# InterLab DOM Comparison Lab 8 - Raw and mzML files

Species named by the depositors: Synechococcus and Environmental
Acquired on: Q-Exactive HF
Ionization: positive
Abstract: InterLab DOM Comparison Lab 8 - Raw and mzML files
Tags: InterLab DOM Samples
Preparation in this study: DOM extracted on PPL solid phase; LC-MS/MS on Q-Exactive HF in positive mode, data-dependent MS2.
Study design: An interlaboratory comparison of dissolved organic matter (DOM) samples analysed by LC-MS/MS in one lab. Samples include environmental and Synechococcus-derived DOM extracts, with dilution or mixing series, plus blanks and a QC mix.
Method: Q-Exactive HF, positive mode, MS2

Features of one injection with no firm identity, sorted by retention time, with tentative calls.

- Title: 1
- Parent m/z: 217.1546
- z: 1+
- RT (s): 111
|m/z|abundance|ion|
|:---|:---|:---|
|203.128|148||
|200.128|143|C10H18NO3+ loss of NH3|
|161.026|633||
|160.023|368||
|144.000|679||
|142.996|431||
|139.112|365|C9H15O+ loss of CH6N2O2|
|125.096|190|C8H13O+ loss of C2H8N2O2|
|121.101|298|C9H13+ loss of CH8N2O3|
|111.044|154|C6H7O2+ loss of C4H14N2O|
|104.071|157|C4H10NO2+ loss of C6H11NO|
|97.102|201|C7H13+ loss of C3H8N2O3|
|97.065|246|C6H9O+ loss of C4H12N2O2|
|96.053|205||
|95.050|186|C6H7O+ loss of C4H14N2O2|
|86.097|1000|C5H12N+ loss of C5H9NO3|
|81.070|145|C6H9+ loss of C4H12N2O3|
|69.071|141|C5H9+ loss of C5H12N2O3|
Result: Ion formula probably C10H21N2O3+.

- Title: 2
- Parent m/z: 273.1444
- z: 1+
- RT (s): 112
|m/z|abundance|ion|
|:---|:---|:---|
|273.146|1000|C12H21N2O5+ (precursor)|
|255.135|945|C12H19N2O4+ loss of H2O|
|250.844|304||
|214.108|317|C10H16NO4+ loss of C2H5NO|
|205.087|328||
|191.169|334||
|181.122|274|C11H17O2+ loss of CH4N2O3|
|178.013|284||
|170.028|563||
|130.087|444|C6H12NO2+ loss of C6H9NO3|
|111.044|421|C6H7O2+ loss of C6H14N2O3|
|106.849|273||
|83.050|363|C5H7O+ loss of C7H14N2O4|
|81.071|305|C6H9+ loss of C6H12N2O5|
|70.085|297||
Result: Ion formula probably C12H21N2O5+.

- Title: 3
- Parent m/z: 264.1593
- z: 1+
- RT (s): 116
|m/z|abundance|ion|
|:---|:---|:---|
|264.159|1000|C15H22NO3+ (precursor)|
|246.148|36||
|246.132|28||
|246.112|78||
|232.130|16||
|232.119|60||
|232.096|33||
|232.081|36||
|220.133|14|C13H18NO2+ loss of C2H4O|
|218.118|29|C13H16NO2+ loss of C2H6O|
|214.107|36||
|214.070|15||
|196.060|26||
|146.081|14|C6H12NO3+ loss of C9H10|
|128.071|44|C6H10NO2+ loss of C9H12O|
|126.055|223|C6H8NO2+ loss of C9H14O|
|110.060|15|C6H8NO+ loss of C9H14O2|
|84.045|90|C4H6NO+ loss of C11H16O2|
Result: Ion formula probably C15H22NO3+. Another ion of the same compound would help confirm this.

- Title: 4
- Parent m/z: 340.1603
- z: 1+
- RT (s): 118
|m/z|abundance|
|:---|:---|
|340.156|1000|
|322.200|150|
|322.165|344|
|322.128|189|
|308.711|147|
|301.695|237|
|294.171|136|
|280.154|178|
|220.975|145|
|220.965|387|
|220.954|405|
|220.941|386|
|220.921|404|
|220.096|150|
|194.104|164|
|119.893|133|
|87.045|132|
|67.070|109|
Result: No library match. No confident formula. Mass differences fit C6H10O4 to 194.104. By mass alone: 87.045 C4H7O2+.

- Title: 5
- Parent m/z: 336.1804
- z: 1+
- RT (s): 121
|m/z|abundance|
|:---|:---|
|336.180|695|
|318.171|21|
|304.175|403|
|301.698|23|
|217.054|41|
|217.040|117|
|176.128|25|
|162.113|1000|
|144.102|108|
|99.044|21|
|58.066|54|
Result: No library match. No confident formula. By mass alone: 162.113 C7H16NO3+, 144.102 C7H14NO2+.

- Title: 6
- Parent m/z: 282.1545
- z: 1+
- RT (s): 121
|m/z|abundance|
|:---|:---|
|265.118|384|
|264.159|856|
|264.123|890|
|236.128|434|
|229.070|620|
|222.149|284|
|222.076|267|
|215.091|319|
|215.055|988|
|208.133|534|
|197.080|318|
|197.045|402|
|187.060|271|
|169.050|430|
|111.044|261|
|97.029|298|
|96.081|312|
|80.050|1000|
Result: Ion formula probably C11H24NO7+. Another ion of the same compound would help confirm this.

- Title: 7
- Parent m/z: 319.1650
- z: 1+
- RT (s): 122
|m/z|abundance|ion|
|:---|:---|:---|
|319.165|583|C17H23N2O4+ (precursor)|
|301.155|409|C17H21N2O3+ loss of H2O|
|301.120|102||
|287.102|24||
|273.124|23||
|258.149|306|C16H20NO2+ loss of CH3NO2|
|257.164|24||
|255.149|29||
|250.006|23||
|231.995|70||
|217.969|163||
|217.957|33||
|212.143|27||
|199.135|57||
|180.102|1000|C10H14NO2+ loss of C7H9NO2|
|162.091|38||
|111.044|39||
|83.050|22||
Result: Likely formula C17H22N2O4 ([M+H]+, ion C17H23N2O4+). Class: Pyrroles.
Candidates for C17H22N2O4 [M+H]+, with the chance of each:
- Cc1c(C(=O)O)[nH]c(C(C)(C)c2[nH]c(C(=O)O)c(C)c2C)c1C, p=0.15
- other, p=0.85

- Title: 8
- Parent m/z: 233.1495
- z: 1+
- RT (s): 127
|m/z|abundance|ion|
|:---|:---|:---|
|233.152|660|C10H21N2O4+ (precursor)|
|215.118|290||
|215.082|148||
|201.103|115||
|191.107|129||
|188.107|143||
|187.148|140||
|187.112|123||
|187.087|169||
|173.128|535|C8H17N2O2+ loss of C2H4O2|
|173.096|171||
|146.118|1000|C7H16NO2+ loss of C3H5NO2|
|145.101|169||
|141.055|117|C7H9O3+ loss of C3H12N2O|
|127.039|138|C6H7O3+ loss of C4H14N2O|
|86.097|524|C5H12N+ loss of C5H9NO4|
|72.081|120|C4H10N+ loss of C6H11NO4|
|60.045|242|C2H6NO+ loss of C8H15NO3|
Result: Likely formula C10H20N2O4 ([M+H]+, ion C10H21N2O4+). Class: Carboxylic acids and derivatives.
Candidates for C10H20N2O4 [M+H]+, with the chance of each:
- CCC(C)C(NC(=O)C(N)CO)C(=O)OC (in silico), p=0.05
- COC(=O)C(CC(C)C)NC(=O)C(N)CO (in silico), p=0.05
- other, p=0.90

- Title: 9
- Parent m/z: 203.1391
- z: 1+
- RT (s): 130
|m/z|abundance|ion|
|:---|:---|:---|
|203.139|155|C9H19N2O3+ (precursor)|
|175.111|22||
|171.113|86|C8H15N2O2+ loss of CH4O|
|161.945|22||
|146.118|1000|C7H16NO2+ loss of C2H3NO|
|144.081|39||
|143.118|987|C7H15N2O+ loss of C2H4O2|
|141.074|43||
|125.096|83|C8H13O+ loss of CH6N2O2|
|111.044|32||
|107.086|27||
|101.060|28||
|100.076|20||
|99.044|25||
|97.102|58|C7H13+ loss of C2H6N2O3|
|86.097|911|C5H12N+ loss of C4H7NO3|
|83.050|25||
|69.034|21||
Result: Tentatively methyl (2S)-2-[(2-aminoacetyl)amino]-4-methylpentanoate, COC(=O)C(CC(C)C)NC(=O)CN or a related isomer (C9H18N2O3, [M+H]+). Class: Carboxylic acids and derivatives.
Candidates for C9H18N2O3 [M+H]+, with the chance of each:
- methyl (2S)-2-[(2-aminoacetyl)amino]-4-methylpentanoate, COC(=O)C(CC(C)C)NC(=O)CN, p=0.64
- methyl (2S,3S)-2-[(2-aminoacetyl)amino]-3-methylpentanoate, CCC(C)C(NC(=O)CN)C(=O)OC, p=0.03
- other, p=0.33

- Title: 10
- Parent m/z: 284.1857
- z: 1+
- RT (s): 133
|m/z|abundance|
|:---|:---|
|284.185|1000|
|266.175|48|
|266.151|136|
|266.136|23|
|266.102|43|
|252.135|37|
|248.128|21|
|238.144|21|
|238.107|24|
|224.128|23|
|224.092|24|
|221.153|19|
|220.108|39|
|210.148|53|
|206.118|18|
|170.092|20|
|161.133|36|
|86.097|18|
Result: Ion formula probably C15H26NO4+.

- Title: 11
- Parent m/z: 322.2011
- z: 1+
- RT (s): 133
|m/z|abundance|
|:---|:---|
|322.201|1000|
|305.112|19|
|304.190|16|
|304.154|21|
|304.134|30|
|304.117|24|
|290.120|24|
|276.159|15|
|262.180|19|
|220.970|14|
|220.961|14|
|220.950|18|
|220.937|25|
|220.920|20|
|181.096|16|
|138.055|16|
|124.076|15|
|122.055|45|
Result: Ion formula probably C18H28NO4+. The call may need more than this one scan.

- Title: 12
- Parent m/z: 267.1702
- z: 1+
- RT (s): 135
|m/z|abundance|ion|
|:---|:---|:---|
|267.170|1000|C14H23N2O3+ (precursor)|
|252.147|43|C13H20N2O3+•|
|249.159|25|C14H21N2O2+ loss of H2O|
|249.122|118||
|249.087|28||
|235.144|146|C13H19N2O2+ loss of CH4O|
|231.112|20||
|222.149|191|C13H20NO2+ loss of CH3NO|
|221.128|22|C12H17N2O2+ loss of C2H6O|
|220.942|26||
|220.925|21||
|207.149|27|C12H19N2O+ loss of C2H4O2|
|205.122|115|C13H17O2+ loss of CH6N2O|
|190.123|82|C12H16NO+ loss of C2H7NO2|
|187.111|19||
|179.117|24|C10H15N2O+ loss of C4H8O2|
|124.076|129|C7H10NO+ loss of C7H13NO2|
|112.076|23|C6H10NO+ loss of C8H13NO2|
Result: Ion formula probably C14H23N2O3+.

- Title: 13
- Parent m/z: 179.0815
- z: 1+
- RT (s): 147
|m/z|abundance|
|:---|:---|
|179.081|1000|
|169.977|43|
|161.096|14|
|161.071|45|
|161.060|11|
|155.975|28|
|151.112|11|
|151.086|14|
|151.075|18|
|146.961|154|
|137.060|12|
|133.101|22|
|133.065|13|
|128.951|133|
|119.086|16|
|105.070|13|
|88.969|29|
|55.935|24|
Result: Ion formula probably C9H11N2O2+. May be an in-source fragment.

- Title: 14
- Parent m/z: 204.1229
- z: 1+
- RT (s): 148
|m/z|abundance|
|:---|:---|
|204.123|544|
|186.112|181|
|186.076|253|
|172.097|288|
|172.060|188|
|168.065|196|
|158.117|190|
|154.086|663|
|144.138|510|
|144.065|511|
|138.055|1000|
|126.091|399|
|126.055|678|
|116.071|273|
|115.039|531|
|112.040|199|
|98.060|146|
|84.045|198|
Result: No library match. No confident formula. Mass differences fit H2O to 186.112, CH4O to 172.097, CH2O2 to 158.117. By mass alone: 172.097 C8H14NO3+, 144.138 C8H18NO+, 144.065 C6H10NO3+, 126.091 C7H12NO+, 116.071 C5H10NO2+, 115.039 C5H7O3+, 98.060 C5H8NO+, 84.045 C4H6NO+. Often a marker: 84.045 (glutamate or glutamine fragment); isomers are possible.

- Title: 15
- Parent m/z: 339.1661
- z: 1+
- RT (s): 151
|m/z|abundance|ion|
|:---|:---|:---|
|339.166|1000|C15H23N4O5+ (precursor)|
|321.156|27|C15H21N4O4+ loss of H2O|
|321.140|29||
|321.110|56||
|316.053|25||
|307.129|34||
|293.113|16|C14H17N2O5+ loss of CH6N2|
|277.166|89|C14H21N4O2+ loss of CH2O3|
|267.182|63|C13H23N4O2+ loss of C2O3|
|250.155|16|C13H20N3O2+ loss of C2H3NO3|
|249.171|24|C13H21N4O+ loss of C2H2O4|
|236.067|18|C10H10N3O4+ loss of C5H13NO|
|226.082|319|C9H12N3O4+ loss of C6H11NO|
|216.864|71||
|209.056|24|C9H9N2O4+ loss of C6H14N2O|
|154.097|19|C7H12N3O+ loss of C8H11NO4|
|153.066|18|C7H9N2O2+ loss of C8H14N2O3|
|86.097|17|C5H12N+|
Result: Ion formula probably C15H23N4O5+. The call may need more than this one scan.

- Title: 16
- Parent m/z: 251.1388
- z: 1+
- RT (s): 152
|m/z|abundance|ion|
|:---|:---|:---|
|251.139|230|C13H19N2O3+ (precursor)|
|233.092|151||
|216.899|37||
|215.082|33||
|191.118|69|C11H15N2O+ loss of C2H4O2|
|189.102|36||
|180.102|1000|C10H14NO2+ loss of C3H5NO|
|163.075|43|C10H11O2+ loss of C3H8N2O|
|161.107|53|C10H13N2+ loss of C3H6O3|
|120.081|622|C8H10N+ loss of C5H9NO3|
Result: Tentatively COC(=O)C(Cc1ccccc1)NC(=O)C(C)N or a related isomer (C13H18N2O3, [M+H]+). Class: Carboxylic acids and derivatives.
Candidates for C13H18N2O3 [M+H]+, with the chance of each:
- COC(=O)C(Cc1ccccc1)NC(=O)C(C)N, p=0.63
- other, p=0.37

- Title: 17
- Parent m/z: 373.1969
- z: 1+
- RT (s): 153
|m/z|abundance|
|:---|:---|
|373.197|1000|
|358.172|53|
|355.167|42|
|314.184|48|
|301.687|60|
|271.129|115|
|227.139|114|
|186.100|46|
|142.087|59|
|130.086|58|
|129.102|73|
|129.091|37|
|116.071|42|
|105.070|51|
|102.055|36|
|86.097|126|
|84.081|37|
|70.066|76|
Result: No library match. Ranked ion formulas (unconfirmed): C17H29N2O7+, score 0.37. Mass differences fit C6H10O4 to 227.139. By mass alone: 142.087 C7H12NO2+, 130.086 C6H12NO2+, 129.102 C6H13N2O+, 129.091 C7H13O2+, 116.071 C5H10NO2+, 105.070 C8H9+, 102.055 C4H8NO2+, 86.097 C5H12N+, 84.081 C5H10N+, 70.066 C4H8N+. Often a marker: 86.097 (leucine or isoleucine immonium), 84.081 (lysine or pipecolate immonium), 70.066 (proline immonium); isomers are possible.

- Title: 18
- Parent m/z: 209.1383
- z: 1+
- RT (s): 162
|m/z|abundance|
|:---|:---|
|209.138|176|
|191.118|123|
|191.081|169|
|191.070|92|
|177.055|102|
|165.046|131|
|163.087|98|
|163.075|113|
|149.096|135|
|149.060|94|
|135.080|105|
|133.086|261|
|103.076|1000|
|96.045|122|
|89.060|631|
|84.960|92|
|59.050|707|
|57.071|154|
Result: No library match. No confident formula. By mass alone: 133.086 C6H13O3+, 103.076 C5H11O2+, 96.045 C5H6NO+, 89.060 C4H9O2+. Often a marker: 133.086 (polyethylene glycol unit), 89.060 (polyethylene glycol unit); isomers are possible.

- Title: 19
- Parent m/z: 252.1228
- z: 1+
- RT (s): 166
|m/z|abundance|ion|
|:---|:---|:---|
|252.123|1000|C13H18NO4+ (precursor)|
|234.148|44||
|234.112|241|C13H16NO3+ loss of H2O|
|234.076|81||
|220.961|38||
|220.939|61||
|220.923|41||
|220.133|90||
|220.097|140|C12H14NO3+ loss of CH4O|
|220.061|88||
|206.118|117|C12H16NO2+ loss of CH2O2|
|193.087|73|C11H13O3+ loss of C2H5NO|
|192.102|71|C11H14NO2+ loss of C2H4O2|
|192.065|49|C10H10NO3+ loss of C3H8O|
|190.122|39|C12H16NO+ loss of CH2O3|
|178.086|56|C10H12NO2+ loss of C3H6O2|
|132.081|38|C9H10N+ loss of C4H8O4|
|87.044|42|C4H7O2+ loss of C9H11NO2|
Result: Likely formula C13H17NO4 ([M+H]+, ion C13H18NO4+).

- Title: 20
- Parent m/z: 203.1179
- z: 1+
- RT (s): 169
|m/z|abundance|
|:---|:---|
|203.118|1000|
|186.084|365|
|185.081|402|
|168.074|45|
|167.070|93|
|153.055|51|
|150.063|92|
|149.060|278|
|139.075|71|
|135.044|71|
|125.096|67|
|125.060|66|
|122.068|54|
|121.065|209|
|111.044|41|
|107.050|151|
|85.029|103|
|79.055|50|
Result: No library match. No confident formula. By mass alone: 121.065 C8H9O+, 107.050 C7H7O+, 79.055 C6H7+.

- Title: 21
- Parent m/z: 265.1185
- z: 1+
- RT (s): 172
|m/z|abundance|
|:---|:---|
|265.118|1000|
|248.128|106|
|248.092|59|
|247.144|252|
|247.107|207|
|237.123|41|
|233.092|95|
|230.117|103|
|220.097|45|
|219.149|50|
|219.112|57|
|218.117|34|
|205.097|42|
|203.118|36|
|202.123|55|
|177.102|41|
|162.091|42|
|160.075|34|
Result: Composition C13H17N2O4+; not identified further. A better scan would help confirm this.

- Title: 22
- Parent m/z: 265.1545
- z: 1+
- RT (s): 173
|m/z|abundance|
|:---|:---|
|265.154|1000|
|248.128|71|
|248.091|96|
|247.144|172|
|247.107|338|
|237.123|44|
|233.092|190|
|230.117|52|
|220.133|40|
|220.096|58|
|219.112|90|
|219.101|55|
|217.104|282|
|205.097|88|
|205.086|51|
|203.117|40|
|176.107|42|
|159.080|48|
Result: Composition C14H21N2O3+; not identified further.

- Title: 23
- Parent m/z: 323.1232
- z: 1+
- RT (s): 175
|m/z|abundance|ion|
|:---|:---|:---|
|323.125|1000|C15H19N2O6+ (precursor)|
|306.132|61||
|306.097|66|C15H16NO6+ loss of NH3|
|305.151|137||
|305.114|345|C15H17N2O5+ loss of H2O|
|291.135|71||
|291.097|73|C14H15N2O5+ loss of CH4O|
|287.104|53|C15H15N2O4+ loss of 2 H2O|
|278.103|50|C14H16NO5+ loss of CH3NO|
|277.120|92|C14H17N2O4+ loss of CH2O2|
|263.103|81|C13H15N2O4+ loss of C2H4O2|
|260.091|74||
|234.113|50|C13H16NO3+ loss of C2H3NO3|
|217.099|160|C12H13N2O2+ loss of C3H6O4|
|176.092|46|C7H14NO4+ loss of C8H5NO2|
|139.058|57||
|138.055|75|C7H8NO2+ loss of C8H11NO4|
|120.081|45|C8H10N+|
Result: Ion formula probably C15H19N2O6+. A better scan would help confirm this.

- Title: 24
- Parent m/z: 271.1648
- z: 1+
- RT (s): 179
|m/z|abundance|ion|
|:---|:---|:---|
|271.166|1000|C13H23N2O4+ (precursor)|
|254.102|79||
|253.120|122||
|253.107|132||
|235.097|96||
|229.118|201|C10H17N2O4+ loss of C3H6|
|225.091|94||
|215.843|982||
|211.144|504|C11H19N2O2+ loss of C2H4O2|
|211.108|158|C10H15N2O3+ loss of C3H8O|
|211.097|77|C11H15O4+ loss of C2H8N2|
|193.087|104|C11H13O3+ loss of C2H10N2O|
|179.070|80|C10H11O3+ loss of C3H12N2O|
|142.087|73|C7H12NO2+ loss of C6H11NO2|
|111.044|76|C6H7O2+ loss of C7H16N2O2|
|98.060|611|C5H8NO+ loss of C8H15NO3|
|86.097|80|C5H12N+ loss of C8H11NO4|
|83.050|105|C5H7O+ loss of C8H16N2O3|
Result: Composition C13H23N2O4+; not identified further. Another ion of the same compound would help confirm this.

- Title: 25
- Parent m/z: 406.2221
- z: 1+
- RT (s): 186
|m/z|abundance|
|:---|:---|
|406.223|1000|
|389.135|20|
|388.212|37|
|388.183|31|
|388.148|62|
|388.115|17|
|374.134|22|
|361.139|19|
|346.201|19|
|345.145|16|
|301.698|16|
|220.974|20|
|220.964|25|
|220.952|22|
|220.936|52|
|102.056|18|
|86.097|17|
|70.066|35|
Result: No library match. No confident formula. Mass differences fit H2O to 388.212, C2H4O2 to 346.201. By mass alone: 102.056 C4H8NO2+, 86.097 C5H12N+. Often a marker: 86.097 (leucine or isoleucine immonium); isomers are possible.
